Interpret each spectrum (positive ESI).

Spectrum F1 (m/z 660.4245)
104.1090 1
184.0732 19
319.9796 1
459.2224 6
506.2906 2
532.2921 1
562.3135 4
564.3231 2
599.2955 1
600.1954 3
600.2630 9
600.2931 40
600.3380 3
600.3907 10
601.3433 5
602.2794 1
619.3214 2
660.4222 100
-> Best ion formula, uncertain: C34H63NO9P+. This scan alone may not settle the call. RT = 134 s

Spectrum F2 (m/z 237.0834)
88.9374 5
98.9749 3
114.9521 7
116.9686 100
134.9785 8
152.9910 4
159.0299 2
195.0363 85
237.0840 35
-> Probably not a sample metabolite as such: calcium adduct ion, CaC8H21O3S+. RT = 135 s

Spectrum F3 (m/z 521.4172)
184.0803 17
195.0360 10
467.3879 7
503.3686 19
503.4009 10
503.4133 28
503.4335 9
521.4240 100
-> Best ion formula, uncertain: C32H57O5+. This scan alone may not settle the call. RT = 136 s

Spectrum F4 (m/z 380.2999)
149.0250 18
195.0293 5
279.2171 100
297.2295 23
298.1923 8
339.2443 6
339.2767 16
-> Tentative formulas, best first: C19H42NO6+ 0.23. RT = 138 s

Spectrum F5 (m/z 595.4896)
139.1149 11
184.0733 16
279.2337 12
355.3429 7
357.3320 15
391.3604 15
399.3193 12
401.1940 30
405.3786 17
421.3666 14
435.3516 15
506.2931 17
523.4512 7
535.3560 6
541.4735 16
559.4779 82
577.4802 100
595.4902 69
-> Best ion formula, uncertain: C36H67O6+. This scan alone may not settle the call. RT = 143 s

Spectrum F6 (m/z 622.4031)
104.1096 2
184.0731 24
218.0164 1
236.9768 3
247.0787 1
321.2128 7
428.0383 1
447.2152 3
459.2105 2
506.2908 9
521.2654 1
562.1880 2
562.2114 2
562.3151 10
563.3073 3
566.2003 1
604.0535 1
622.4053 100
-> A weak lead: PC 23:1;O, C31H60NO9P, [M+H]+. This ion alone may not settle the call. RT = 151 s.
Annotated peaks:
- 184.0731 C5H15NO4P+
- 506.2908 C24H45NO8P+
- 622.4053 C31H61NO9P+ (precursor)

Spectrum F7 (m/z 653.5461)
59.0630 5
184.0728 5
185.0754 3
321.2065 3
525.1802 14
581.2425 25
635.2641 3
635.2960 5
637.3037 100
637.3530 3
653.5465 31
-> The ion is C38H73N2O6+. This ion alone may not settle the call. Much of the strong signal is not assigned to this ion. RT = 155 s

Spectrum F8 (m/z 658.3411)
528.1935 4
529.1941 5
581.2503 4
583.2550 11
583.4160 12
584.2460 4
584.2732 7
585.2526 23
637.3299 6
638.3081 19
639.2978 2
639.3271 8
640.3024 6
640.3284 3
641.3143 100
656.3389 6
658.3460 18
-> Tentative formulas, best first: C45H44N3O2+ 0.23. Neutral losses: NH3 to 641.3143. RT = 160 s

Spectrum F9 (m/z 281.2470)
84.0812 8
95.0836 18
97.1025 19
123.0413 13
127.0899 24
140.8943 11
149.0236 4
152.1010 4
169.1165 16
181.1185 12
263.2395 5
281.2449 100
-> Low-mass fragments fit 97.1025 C7H13+. RT = 180 s

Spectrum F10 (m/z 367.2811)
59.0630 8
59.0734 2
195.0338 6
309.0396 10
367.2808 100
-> The ion is C20H40NaO4+. This ion alone may not settle the call. RT = 186 s

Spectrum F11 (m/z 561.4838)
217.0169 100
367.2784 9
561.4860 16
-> Best ion formula, uncertain: C36H65O4+. This scan alone may not settle the call. Much of the strong signal is not assigned to this ion. RT = 190 s

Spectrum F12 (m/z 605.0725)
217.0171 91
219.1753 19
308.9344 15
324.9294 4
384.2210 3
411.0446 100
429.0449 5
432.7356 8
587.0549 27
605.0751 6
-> Tentative formulas, best first: C17H27NaO20P+ 0.09. RT = 191 s

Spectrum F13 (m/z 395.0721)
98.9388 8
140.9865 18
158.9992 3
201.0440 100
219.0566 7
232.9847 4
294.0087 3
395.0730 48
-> Tentative formulas, best first: C17H19N2O5S2+ 0.64. If right, neutral C17H18N2O5S2, [M+H]+. RT = 193 s

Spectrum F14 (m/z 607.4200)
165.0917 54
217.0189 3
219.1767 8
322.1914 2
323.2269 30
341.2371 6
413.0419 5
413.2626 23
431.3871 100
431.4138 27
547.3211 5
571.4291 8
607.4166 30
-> Best ion formula, uncertain: C35H59O8+. This ion alone may not settle the call. RT = 194 s.
Annotated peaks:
- 165.0917 C10H13O2+
- 431.3871 C29H51O2+
- 607.4166 C35H59O8+ (precursor)

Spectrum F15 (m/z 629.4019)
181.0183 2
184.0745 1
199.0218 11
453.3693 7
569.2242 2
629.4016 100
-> Best ion formula, uncertain: C35H58NaO8+. RT = 194 s.
Annotated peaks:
- 199.0218 C6H8NaO6+
- 453.3693 C29H50NaO2+
- 629.4016 C35H58NaO8+ (precursor)

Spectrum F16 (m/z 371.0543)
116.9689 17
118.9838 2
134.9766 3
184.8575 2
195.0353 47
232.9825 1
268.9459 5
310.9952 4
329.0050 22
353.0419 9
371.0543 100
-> Reads as metal adduct ion. RT = 221 s

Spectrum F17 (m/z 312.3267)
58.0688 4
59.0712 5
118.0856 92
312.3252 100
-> Best ion formula, uncertain: C20H42NO+. This scan alone may not settle the call. RT = 222 s

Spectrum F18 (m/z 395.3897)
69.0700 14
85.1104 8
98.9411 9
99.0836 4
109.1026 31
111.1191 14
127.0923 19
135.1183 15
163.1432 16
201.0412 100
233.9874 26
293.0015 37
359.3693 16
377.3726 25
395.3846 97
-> Neutral losses: 2 H2O to 359.3693. Low-mass fragments fit 69.0700 C5H9+. RT = 225 s

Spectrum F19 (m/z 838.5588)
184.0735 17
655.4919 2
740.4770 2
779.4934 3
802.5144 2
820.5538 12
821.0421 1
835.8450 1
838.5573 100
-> Likely formula C46H80NO10P ([M+H]+, ion C46H81NO10P+). Class: Glycerophospholipids. RT = 229 s.
Annotated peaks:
- 184.0735 C5H15NO4P+
- 740.4770 C44H69O7P+•
- 802.5144 C46H75O9P+•
- 820.5538 C46H79NO9P+ (H2O lost)
- 838.5573 C46H81NO10P+ (precursor)

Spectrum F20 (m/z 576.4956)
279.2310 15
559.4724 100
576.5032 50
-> Likely formula C36H62O4 ([M+NH4]+, ion C36H66NO4+). RT = 232 s.
Annotated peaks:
- 279.2310 C18H31O2+
- 559.4724 C36H63O4+ (NH3 lost)
- 576.5032 C36H66NO4+ (precursor)
Structure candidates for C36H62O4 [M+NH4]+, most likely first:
- CCCCCC1C=CC2C(C=CC(CCCCCCCC(=O)O)C2CCCCCCCC(=O)O)C1CCCCC, p=0.09
- CCCCCC=CCC=CCC=CCC=CCCCC(=O)OCCCCCCCCCCCCCCCC(=O)O, p=0.03
- something else, p=0.88

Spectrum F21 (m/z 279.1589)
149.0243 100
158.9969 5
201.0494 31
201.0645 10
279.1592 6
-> Likely formula C16H22O4 ([M+H]+, ion C16H23O4+). Class: Benzene and substituted derivatives. RT = 245 s.
Annotated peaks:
- 149.0243 C8H5O3+
- 279.1592 C16H23O4+ (precursor)
Structure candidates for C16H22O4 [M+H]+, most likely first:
- Octyl hydrogen phthalate, CCCCCCCCOC(=O)c1ccccc1C(=O)O, p=0.26
- Diisobutyl phthalate, CC(C)COC(=O)c1ccccc1C(=O)OCC(C)C, p=0.06
- Dibutyl phthalate, CCCCOC(=O)c1ccccc1C(=O)OCCCC, p=0.05
- something else, p=0.63

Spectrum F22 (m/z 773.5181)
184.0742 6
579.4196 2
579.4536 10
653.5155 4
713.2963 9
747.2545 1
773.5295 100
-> Best ion formula, uncertain: C41H75NO10P+. The selected precursor is its M+1 isotope peak. RT = 257 s

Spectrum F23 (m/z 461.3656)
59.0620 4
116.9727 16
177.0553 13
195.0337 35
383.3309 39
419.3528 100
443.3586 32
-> Likely formula C29H48O4 ([M+H]+, ion C29H49O4+). RT = 263 s.
Annotated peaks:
- 177.0553 C10H9O3+
- 383.3309 C27H43O+ (C2H6O3 lost)
- 419.3528 C27H47O3+ (C2H2O lost)
Structure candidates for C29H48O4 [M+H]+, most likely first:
- Cc1c(O)c(C)c(C(=O)O)c2c1CCC(C)(CCCC(C)CCCC(C)CCCC(C)C)O2, p=0.05
- Cc1c(C)c2c(c(C(=O)O)c1O)CCC(C)(CCCC(C)CCCC(C)CCCC(C)C)O2, p=0.05
- something else, p=0.90

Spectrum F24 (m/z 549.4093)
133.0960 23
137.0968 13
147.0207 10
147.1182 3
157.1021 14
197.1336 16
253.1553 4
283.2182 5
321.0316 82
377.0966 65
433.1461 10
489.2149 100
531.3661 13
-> Low-mass fragments fit 157.1021 C12H13+, 137.0968 C9H13O+. RT = 276 s

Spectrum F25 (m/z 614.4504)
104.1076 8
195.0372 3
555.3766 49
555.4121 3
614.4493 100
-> Neutral losses: C3H9N to 555.3766. Low-mass fragments fit 104.1076 C5H14NO+. RT = 281 s

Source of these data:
Source given for the study: Homo sapiens/Rattus norvegicus
Study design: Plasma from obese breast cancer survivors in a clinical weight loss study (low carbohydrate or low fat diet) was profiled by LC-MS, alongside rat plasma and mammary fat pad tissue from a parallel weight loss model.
Method: QTOF positive mode
Project: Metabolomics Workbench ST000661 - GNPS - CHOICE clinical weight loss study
Keywords: Metabolomics Workbench, ST000661, MS analysis
Repository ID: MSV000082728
